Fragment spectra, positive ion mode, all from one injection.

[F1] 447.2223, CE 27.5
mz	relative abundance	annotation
93.070	100	C7H9+
121.101	91	C9H13+
149.096	39	C10H13O+
79.055	31	C6H7+
107.086	27	C8H11+
91.055	20	C7H7+
105.070	18	C8H9+
85.029	17	C4H5O2+
69.034	16	C4H5O+
81.034	14	C5H5O+
151.039	14	C8H7O3+
167.107	14	C10H15O2+
97.029	12	C5H5O2+
119.086	12	C9H11+
Which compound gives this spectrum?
Likely formula C21H34O10 ([M+H]+, ion C21H35O10+). Class: Saccharolipids.

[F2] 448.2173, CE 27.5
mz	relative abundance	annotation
85.029	100	C4H5O2+
71.050	72	C4H7O+
129.055	41	C6H9O3+
147.065	25	C6H11O4+
57.034	10	C3H5O+
83.050	7	C5H7O+
127.039	6	C6H7O3+
145.049	6	C6H9O4+
164.092	6	C6H14NO4+
75.045	5	C3H7O2+
111.044	5	C6H7O2+
97.029	4	C5H5O2+
Identity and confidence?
Tentatively CC1OC(OC2C(O)C(CO)OC(OCCc3ccccc3)C2O)C(O)C(O)C1O or a related isomer (C20H30O10, [M+NH4]+). Class: Organooxygen compounds.
Ranked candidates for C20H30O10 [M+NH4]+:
- 2-Phenylethyl D-rutinoside, CC1OC(OCC2OC(OCCc3ccccc3)C(O)C(O)C2O)C(O)C(O)C1O 30%
- CC1OC(OC2C(O)C(CO)OC(OCCc3ccccc3)C2O)C(O)C(O)C1O 5%
- CC1OC(OC2C(OCCc3ccccc3)OC(CO)C(O)C2O)C(O)C(O)C1O 4%
- not listed 61%

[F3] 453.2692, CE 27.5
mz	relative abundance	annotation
153.018	100	C7H5O4+
121.101	31	C9H13+
143.107	24	C8H15O2+
133.101	24	C10H13+
71.050	20	C4H7O+
81.071	16	C6H9+
107.086	15	C8H11+
219.175	13	C15H23O+
97.029	13	C5H5O2+
93.070	13	C7H9+
69.034	12	C4H5O+
105.070	11	C8H9+
255.196	10	C15H27O3+
189.163	10
What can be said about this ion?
Likely formula C21H40O10 ([M+H]+, ion C21H41O10+).

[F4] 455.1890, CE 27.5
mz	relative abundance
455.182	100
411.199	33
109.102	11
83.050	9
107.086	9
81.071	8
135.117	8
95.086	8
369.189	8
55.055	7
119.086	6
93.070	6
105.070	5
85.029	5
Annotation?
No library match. No formula scored well. Neutral losses: CO2 to 411.199, C3H2O3 to 369.189. Fragments with one fitting formula: 135.117 C10H15+, 119.086 C9H11+, 109.102 C8H13+, 107.086 C8H11+, 105.070 C8H9+, 95.086 C7H11+, 93.070 C7H9+, 85.029 C4H5O2+, 83.050 C5H7O+, 81.071 C6H9+.

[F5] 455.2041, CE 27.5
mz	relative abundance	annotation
455.204	100	C24H32NaO7+ precursor
127.039	8	C6H7O3+
93.070	5	C7H9+
121.101	4	C9H13+
95.086	3	C7H11+
81.070	3	C6H9+
105.070	2	C8H9+
107.086	2	C8H11+
55.055	2	C4H7+
131.085	2	C10H11+
437.303	2
119.086	2	C9H11+
79.055	1	C6H7+
123.081	1	C8H11O+
Identity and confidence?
Ion formula probably C24H32NaO7+.

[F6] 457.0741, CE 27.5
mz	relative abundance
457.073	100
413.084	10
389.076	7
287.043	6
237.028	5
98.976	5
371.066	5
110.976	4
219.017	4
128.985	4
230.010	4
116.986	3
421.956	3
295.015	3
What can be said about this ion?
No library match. Formula candidates: C12H24N2NaO11P2+ (score 0.55, explains 82%). Top candidate: [M+Na]+ of C12H24N2O11P2. Under C12H24N2NaO11P2+: fragments: 413.084 C11H24N2NaO9P2+, 389.076 C12H23O10P2+, 371.066 C12H21O9P2+. Neutral losses: CO2 to 413.084.

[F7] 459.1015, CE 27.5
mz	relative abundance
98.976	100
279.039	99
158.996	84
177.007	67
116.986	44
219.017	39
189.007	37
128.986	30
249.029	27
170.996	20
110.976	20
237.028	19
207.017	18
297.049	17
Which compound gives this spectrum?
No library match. No formula scored well. Neutral losses: C6H10O5 to 297.049, C6H12O6 to 279.039.

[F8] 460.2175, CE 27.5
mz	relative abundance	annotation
121.101	100	C9H13+
93.070	91	C7H9+
149.096	50	C10H13O+
311.148	27	C16H23O6+
167.107	24	C10H15O2+
91.055	18	C7H7+
119.086	17	C9H11+
79.055	17	C6H7+
69.034	16	C4H5O+
442.266	15
107.086	15	C8H11+
81.034	13	C5H5O+
293.138	13	C16H21O5+
105.070	12	C8H9+
Identity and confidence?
Likely formula C21H30O10 ([M+NH4]+, ion C21H34NO10+).

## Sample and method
Species named by the depositors: Stachyurus yunnanensis
Instrument: Q Exactive
Study: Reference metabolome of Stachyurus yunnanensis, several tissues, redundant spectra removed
